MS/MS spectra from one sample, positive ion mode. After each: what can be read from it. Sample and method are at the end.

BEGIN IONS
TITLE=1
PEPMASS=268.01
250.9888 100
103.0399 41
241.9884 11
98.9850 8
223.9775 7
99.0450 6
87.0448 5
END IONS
Likely inorganic or metal-containing ion. A better scan would help confirm this. Confidence 0.78. It comes off at 3.7 min.

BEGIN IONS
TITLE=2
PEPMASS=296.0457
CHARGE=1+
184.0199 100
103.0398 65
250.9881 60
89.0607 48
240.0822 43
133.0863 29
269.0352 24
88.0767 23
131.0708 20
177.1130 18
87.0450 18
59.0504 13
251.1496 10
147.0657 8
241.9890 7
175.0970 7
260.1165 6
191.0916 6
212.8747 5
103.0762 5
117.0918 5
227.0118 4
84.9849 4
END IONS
Small ions: 133.0863 C6H13O3+, 131.0708 C6H11O3+, 103.0398 C4H7O3+, 89.0607 C4H9O2+, 88.0767 C4H10NO+, 87.0450 C4H7O2+. Possible markers: 133.0863 (polyethylene glycol unit), 89.0607 (polyethylene glycol unit). Formula: undetermined. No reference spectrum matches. It comes off at 3.7 min.

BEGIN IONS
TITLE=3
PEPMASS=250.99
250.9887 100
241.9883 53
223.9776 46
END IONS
Likely inorganic or metal-containing ion. Confidence 0.80. It comes off at 3.6 min.

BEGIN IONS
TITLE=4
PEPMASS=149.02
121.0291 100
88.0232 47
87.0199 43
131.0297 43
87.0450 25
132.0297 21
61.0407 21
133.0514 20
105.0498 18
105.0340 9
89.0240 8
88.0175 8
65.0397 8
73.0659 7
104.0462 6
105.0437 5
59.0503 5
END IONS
Formula: undetermined. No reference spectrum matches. It comes off at 3.6 min.

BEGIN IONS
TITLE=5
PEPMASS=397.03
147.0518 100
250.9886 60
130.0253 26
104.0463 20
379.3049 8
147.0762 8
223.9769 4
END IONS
Formula: undetermined. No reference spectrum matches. It comes off at 3.6 min.

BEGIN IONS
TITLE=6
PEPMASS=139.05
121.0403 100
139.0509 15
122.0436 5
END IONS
Formula: undetermined. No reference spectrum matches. It comes off at 3.6 min.

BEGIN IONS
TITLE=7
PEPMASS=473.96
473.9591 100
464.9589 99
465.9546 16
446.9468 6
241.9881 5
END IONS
Likely inorganic or metal-containing ion. Confidence 0.80. It comes off at 3.6 min.

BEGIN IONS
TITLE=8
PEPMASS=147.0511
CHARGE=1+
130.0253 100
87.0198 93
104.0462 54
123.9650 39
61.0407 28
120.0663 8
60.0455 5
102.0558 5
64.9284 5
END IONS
Formula: undetermined. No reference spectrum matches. It comes off at 3.7 min.

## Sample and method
Species: Avena barbata
MS platform: Q Exactive
Study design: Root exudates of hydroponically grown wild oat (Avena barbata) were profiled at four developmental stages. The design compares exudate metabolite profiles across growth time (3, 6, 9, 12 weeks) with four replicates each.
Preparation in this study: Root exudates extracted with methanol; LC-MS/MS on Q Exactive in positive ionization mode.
Method: positive mode, MS/MS, Q Exactive
Extract: methanol
Time: 12 weeks
Material: root exudate
Setting: hydroponic culture
Title: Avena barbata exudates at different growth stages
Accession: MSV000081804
